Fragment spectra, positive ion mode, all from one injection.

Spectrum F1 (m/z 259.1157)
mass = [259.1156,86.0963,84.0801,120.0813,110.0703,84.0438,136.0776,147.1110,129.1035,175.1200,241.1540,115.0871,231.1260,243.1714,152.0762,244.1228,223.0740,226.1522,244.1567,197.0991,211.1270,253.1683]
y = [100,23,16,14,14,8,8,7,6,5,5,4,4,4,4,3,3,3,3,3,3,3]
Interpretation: Low-mass fragments fit 120.0813 C8H10N+, 115.0871 C5H11N2O+, 86.0963 C5H12N+, 84.0801 C5H10N+, 84.0438 C4H6NO+. Tentative formulas, best first: C8H15N6O4+ 0.37. tR 1.7 min.

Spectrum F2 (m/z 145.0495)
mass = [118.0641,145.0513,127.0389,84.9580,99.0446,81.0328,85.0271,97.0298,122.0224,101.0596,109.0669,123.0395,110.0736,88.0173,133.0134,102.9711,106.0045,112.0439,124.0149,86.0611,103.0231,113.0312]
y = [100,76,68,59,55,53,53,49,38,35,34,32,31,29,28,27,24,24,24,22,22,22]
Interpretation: Neutral losses: H2O to 127.0389, CH2O2 to 99.0446, C2H4O2 to 85.0271, CH2O2 + H2O to 81.0328. Low-mass fragments fit 99.0446 C5H7O2+. tR 1.7 min.

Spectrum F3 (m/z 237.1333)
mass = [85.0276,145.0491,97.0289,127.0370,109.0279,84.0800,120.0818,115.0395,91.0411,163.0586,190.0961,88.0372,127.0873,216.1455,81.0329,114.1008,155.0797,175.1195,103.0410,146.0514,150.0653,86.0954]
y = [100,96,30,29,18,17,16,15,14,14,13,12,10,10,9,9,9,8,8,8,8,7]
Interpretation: Low-mass fragments fit 127.0873 C6H11N2O+, 84.0800 C5H10N+. tR 1.7 min.

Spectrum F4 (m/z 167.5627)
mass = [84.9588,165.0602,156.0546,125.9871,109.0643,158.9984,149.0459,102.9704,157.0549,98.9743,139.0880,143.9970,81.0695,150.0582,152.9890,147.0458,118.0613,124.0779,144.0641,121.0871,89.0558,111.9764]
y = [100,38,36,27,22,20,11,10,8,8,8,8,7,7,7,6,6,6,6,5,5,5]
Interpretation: Unknown. tR 1.7 min.

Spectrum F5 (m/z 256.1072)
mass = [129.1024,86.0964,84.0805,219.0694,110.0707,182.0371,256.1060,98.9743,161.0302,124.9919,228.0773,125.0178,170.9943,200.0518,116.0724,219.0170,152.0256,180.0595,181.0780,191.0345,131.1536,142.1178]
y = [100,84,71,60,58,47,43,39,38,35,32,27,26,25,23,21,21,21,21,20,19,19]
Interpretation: Ion formula probably C14H14N3O2+. May be an in-source fragment. tR 1.8 min.

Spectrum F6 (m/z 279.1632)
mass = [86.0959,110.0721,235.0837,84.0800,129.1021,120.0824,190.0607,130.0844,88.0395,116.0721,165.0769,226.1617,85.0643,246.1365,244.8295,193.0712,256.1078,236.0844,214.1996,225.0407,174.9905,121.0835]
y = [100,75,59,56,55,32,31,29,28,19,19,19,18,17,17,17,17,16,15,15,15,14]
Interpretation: Low-mass fragments fit 86.0959 C5H12N+, 84.0800 C5H10N+. tR 1.8 min.

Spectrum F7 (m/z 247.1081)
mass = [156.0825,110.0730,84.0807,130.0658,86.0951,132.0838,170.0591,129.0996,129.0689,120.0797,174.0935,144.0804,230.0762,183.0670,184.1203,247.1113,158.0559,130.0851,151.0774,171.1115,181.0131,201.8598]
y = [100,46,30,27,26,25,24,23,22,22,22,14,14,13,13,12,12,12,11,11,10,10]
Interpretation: The ion is C13H15N2O3+. tR 1.8 min.

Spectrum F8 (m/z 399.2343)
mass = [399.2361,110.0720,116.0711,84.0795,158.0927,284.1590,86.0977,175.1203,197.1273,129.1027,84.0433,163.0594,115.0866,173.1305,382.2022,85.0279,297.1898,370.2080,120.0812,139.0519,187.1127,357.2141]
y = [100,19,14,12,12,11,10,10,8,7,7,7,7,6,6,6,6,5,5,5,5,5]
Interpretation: [M+H]+ of C17H30N6O5; a weak lead is Pyroglutamylisoleucylarginine, CCC(C)C(NC(=O)C1CCC(=O)N1)C(=O)NC(CCCN=C(N)N)C(=O)O or something close to it. This scan alone may not settle the call. tR 1.9 min.
Annotated peaks: 85.0279 = C4H5O2+ | 110.0720 = C5H8N3+ | 115.0866 = C5H11N2O+ | 116.0711 = C5H10NO2+ | 120.0812 = C8H10N+ | 129.1027 = C6H13N2O+ | 158.0927 = C6H12N3O2+ | 187.1127 = C13H15O+ | 197.1273 = C8H15N5O+• | 284.1590 = C11H20N6O3+• | 297.1898 = C9H25N6O5+ | 357.2141 = C16H29N4O5+ loss of CH2N2 | 370.2080 = C16H28N5O5+ loss of CH3N | 399.2361 = C17H31N6O5+ precursor
Structure candidates for C17H30N6O5 [M+H]+, most likely first: 11% Pyroglutamylisoleucylarginine, CCC(C)C(NC(=O)C1CCC(=O)N1)C(=O)NC(CCCN=C(N)N)C(=O)O | 8% CC(C)CC(NC(=O)C1CCC(=O)N1)C(=O)NC(CCCN=C(N)N)C(=O)O | 81% something else

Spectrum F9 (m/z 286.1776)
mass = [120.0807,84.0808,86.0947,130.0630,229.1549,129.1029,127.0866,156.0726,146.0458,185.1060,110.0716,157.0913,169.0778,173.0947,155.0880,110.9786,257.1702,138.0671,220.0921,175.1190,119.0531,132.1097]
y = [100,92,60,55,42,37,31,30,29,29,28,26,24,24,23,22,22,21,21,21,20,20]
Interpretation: Likely formula C13H23N3O4 ([M+H]+, ion C13H24N3O4+). This scan alone may not settle the call. tR 1.9 min.
Annotated peaks: 84.0808 = C5H10N+ | 110.0716 = C5H8N3+ | 120.0807 = C8H10N+ | 127.0866 = C6H11N2O+ | 129.1029 = C6H13N2O+ | 138.0671 = C6H8N3O+ | 146.0458 = C5H8NO4+ | 173.0947 = C10H11N3+• | 229.1549 = C11H21N2O3+ loss of C2H3NO

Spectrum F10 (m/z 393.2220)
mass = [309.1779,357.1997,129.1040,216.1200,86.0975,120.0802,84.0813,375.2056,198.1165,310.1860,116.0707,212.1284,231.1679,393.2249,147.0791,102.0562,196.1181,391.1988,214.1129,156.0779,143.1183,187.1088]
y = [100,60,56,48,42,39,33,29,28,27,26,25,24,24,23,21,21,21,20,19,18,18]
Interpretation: Neutral losses: 2 H2O to 357.1997, C6H10O5 to 231.1679. Low-mass fragments fit 120.0802 C8H10N+, 116.0707 C5H10NO2+, 102.0562 C4H8NO2+, 86.0975 C5H12N+, 84.0813 C5H10N+. tR 1.9 min.

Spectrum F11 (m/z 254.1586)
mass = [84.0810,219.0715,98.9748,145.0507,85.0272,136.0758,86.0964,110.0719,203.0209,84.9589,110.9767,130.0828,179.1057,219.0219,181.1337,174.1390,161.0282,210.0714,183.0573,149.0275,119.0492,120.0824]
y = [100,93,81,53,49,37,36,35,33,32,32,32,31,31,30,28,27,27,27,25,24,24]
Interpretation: Ion formula probably C10H24NO6+. This scan alone may not settle the call. Some main peaks are unassigned, so the spectrum may be mixed. tR 1.9 min.

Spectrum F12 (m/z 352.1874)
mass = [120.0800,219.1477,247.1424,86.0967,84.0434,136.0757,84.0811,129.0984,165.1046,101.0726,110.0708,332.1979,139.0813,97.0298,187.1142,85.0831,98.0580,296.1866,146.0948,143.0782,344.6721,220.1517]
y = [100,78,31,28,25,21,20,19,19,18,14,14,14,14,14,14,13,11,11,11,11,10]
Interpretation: Ion formula probably C17H26N3O5+. tR 1.9 min.
Annotated peaks: 84.0811 = C5H10N+ | 86.0967 = C5H12N+ | 110.0708 = C5H8N3+ | 120.0800 = C8H10N+ | 136.0757 = C8H10NO+ | 296.1866 = C16H26NO4+ loss of CN2O
Structure candidates for C17H25N3O5 [M+H]+, most likely first: 18% Phe-Val-Ser, CC(C)C(NC(=O)C(N)Cc1ccccc1)C(=O)NC(CO)C(=O)O | 4% Val-Phe-Ser, CC(C)C(N)C(=O)NC(Cc1ccccc1)C(=O)NC(CO)C(=O)O | 4% Phe-Ser-Val, CC(C)C(NC(=O)C(CO)NC(=O)C(N)Cc1ccccc1)C(=O)O | 74% something else

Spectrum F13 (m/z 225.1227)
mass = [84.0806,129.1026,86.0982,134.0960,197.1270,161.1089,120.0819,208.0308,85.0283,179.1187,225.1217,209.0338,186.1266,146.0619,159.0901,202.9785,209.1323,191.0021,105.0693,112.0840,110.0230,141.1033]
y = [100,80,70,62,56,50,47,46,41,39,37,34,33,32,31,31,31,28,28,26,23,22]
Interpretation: Ion formula probably C11H17N2O3+. This scan alone may not settle the call. tR 1.9 min.

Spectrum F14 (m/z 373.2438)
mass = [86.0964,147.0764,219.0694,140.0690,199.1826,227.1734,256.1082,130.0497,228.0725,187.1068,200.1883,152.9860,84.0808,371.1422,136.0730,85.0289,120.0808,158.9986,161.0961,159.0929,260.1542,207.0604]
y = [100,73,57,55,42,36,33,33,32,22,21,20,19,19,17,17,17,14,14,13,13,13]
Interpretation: Ion formula probably C17H33N4O5+. This scan alone may not settle the call. tR 1.9 min.
Annotated peaks: 84.0808 = C5H10N+ | 85.0289 = C4H5O2+ | 86.0964 = C5H12N+ | 120.0808 = C8H10N+ | 130.0497 = C5H8NO3+ | 140.0690 = C5H8N4O+• | 147.0764 = C5H11N2O3+ | 159.0929 = C10H11N2+ | 161.0961 = C11H13O+
Structure candidates for C17H32N4O5 [M+H]+, most likely first: 13% Ile-Ile-Gln, CCC(C)C(N)C(=O)NC(C(=O)NC(CCC(N)=O)C(=O)O)C(C)CC | 6% Leu-Leu-Gln, CC(C)CC(N)C(=O)NC(CC(C)C)C(=O)NC(CCC(N)=O)C(=O)O | 6% Leu-Ile-Gln, CCC(C)C(NC(=O)C(N)CC(C)C)C(=O)NC(CCC(N)=O)C(=O)O | 5% Ile-Leu-Gln, CCC(C)C(N)C(=O)NC(CC(C)C)C(=O)NC(CCC(N)=O)C(=O)O | 70% something else

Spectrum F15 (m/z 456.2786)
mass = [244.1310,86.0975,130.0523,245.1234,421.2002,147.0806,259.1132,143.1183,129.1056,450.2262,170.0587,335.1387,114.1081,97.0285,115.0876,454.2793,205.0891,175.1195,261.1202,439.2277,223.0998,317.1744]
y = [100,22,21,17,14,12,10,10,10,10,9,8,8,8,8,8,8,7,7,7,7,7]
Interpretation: Low-mass fragments fit 115.0876 C5H11N2O+, 86.0975 C5H12N+. tR 1.9 min.

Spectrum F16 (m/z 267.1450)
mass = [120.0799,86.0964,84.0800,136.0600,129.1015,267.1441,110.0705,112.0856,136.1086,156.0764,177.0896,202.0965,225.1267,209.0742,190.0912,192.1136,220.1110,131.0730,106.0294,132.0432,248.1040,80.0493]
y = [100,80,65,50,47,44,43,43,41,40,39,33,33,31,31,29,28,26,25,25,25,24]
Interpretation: Ion formula probably C12H19N4O3+. This scan alone may not settle the call. tR 2.0 min.
Annotated peaks: 80.0493 = C5H6N+ | 84.0800 = C5H10N+ | 86.0964 = C5H12N+ | 106.0294 = C6H4NO+ | 110.0705 = C5H8N3+ | 129.1015 = C6H13N2O+ | 131.0730 = C9H9N+• | 132.0432 = C6H4N4+• | 136.1086 = C4H14N3O2+ | 156.0764 = C6H10N3O2+ | 177.0896 = C9H11N3O+• | 192.1136 = C10H14N3O+ loss of C2H5NO2 | 267.1441 = C12H19N4O3+ precursor

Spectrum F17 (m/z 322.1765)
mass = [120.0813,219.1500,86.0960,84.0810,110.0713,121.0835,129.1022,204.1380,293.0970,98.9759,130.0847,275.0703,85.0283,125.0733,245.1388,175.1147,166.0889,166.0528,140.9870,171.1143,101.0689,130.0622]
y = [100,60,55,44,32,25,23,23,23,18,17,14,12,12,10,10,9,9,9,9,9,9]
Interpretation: Likely formula C16H23N3O4 ([M+H]+, ion C16H24N3O4+). Likely class: Carboxylic acids and derivatives. tR 2.0 min.
Annotated peaks: 84.0810 = C5H10N+ | 85.0283 = C4H5O2+ | 86.0960 = C5H12N+ | 110.0713 = C5H8N3+ | 120.0813 = C8H10N+ | 129.1022 = C6H13N2O+ | 130.0622 = C4H8N3O2+ | 204.1380 = C13H18NO+ | 219.1500 = C13H19N2O+

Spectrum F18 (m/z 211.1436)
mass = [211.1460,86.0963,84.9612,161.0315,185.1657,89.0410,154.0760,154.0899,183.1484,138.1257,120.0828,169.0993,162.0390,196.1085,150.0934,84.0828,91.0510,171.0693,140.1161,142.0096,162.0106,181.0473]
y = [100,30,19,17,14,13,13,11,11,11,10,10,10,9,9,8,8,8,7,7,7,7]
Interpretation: Ion formula probably C11H19N2O2+. This scan alone may not settle the call. tR 2.0 min.

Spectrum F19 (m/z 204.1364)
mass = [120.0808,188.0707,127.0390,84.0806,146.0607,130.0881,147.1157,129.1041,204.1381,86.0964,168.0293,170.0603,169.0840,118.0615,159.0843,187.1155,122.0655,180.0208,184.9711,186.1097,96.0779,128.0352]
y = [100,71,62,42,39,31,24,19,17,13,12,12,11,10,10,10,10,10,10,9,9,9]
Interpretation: Neutral losses: C2H5NO2 to 129.1041. Low-mass fragments fit 120.0808 C8H10N+, 86.0964 C5H12N+, 84.0806 C5H10N+. tR 2.0 min.

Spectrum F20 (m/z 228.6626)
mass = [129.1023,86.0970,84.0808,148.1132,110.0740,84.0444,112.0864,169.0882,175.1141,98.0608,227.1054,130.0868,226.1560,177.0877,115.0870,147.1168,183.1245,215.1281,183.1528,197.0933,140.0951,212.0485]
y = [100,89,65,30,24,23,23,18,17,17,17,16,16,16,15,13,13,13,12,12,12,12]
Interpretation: Not annotated. tR 2.1 min.

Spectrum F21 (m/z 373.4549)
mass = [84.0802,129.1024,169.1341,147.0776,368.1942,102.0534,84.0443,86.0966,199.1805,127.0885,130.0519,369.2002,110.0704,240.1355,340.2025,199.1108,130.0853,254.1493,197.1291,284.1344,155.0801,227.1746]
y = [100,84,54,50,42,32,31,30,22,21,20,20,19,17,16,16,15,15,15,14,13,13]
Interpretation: Low-mass fragments fit 86.0966 C5H12N+, 84.0802 C5H10N+, 84.0443 C4H6NO+. tR 2.1 min.

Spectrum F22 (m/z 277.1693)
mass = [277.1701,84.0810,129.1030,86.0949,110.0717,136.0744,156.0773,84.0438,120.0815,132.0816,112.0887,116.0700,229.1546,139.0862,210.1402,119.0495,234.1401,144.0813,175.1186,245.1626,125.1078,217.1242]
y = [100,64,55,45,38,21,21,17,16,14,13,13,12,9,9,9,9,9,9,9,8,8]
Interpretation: Low-mass fragments fit 144.0813 C10H10N+, 132.0816 C9H10N+, 129.1030 C6H13N2O+, 125.1078 C7H13N2+, 120.0815 C8H10N+, 116.0700 C5H10NO2+, 84.0810 C5H10N+, 84.0438 C4H6NO+. tR 2.1 min.

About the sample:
Species: Eggerthella lenta
MS platform: maXis
Study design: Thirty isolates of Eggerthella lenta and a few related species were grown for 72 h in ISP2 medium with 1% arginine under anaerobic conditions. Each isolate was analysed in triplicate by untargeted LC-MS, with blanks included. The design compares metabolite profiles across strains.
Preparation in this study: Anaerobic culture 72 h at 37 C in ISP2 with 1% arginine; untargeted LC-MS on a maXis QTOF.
Time: 72 h
Setting: anaerobic, 37 C
Strain: 1160AFAAUCSF
Method: maXis
Medium: ISP2 with 1% arginine
Study: UCSF E lenta cultures of 30 isolates
MassIVE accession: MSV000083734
